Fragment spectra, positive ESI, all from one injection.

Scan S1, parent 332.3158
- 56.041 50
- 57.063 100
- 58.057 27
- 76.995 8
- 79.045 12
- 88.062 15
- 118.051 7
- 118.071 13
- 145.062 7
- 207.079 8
The ion is C19H42NO3+. This scan alone may not settle the call. Much of the strong signal is not assigned to this ion. Observed at 138 s.

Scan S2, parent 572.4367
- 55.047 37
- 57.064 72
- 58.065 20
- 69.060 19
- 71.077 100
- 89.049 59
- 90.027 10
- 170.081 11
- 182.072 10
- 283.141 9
The ion is C28H62NO10+. This scan alone may not settle the call. Much of the strong signal is not assigned to this ion. Observed at 138 s.

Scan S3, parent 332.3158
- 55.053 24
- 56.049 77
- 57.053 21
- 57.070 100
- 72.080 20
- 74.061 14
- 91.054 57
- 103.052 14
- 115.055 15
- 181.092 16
The ion is C19H42NO3+. Likely class: Organonitrogen compounds. This scan alone may not settle the call. Confidence 0.95. Observed at 137 s.
Annotated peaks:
- 91.054 C7H7+
- 74.061 C3H8NO+
- 72.080 C4H10N+
- 57.070 C4H9+
- 56.049 C3H6N+
- 55.053 C4H7+
Chance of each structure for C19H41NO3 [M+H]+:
- CCCCCCCCCCCCCCC[N+]([O-])(CCO)CCO (in silico): 0.11
- 2-[3-dodecoxypropyl(2-hydroxyethyl)amino]ethanol, CCCCCCCCCCCCOCCCN(CCO)CCO: 0.04
- CCCCCCCCCCCCCCOCN(CCO)CCO (in silico): 0.03
- not listed: 0.82

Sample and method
Organism: Antarctic bacteria
Acquired on: Agilent QTOF
Study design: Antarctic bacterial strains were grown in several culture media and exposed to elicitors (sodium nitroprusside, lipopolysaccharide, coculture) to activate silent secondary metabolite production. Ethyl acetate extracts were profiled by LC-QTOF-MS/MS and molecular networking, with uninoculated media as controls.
Medium: IMA
Project: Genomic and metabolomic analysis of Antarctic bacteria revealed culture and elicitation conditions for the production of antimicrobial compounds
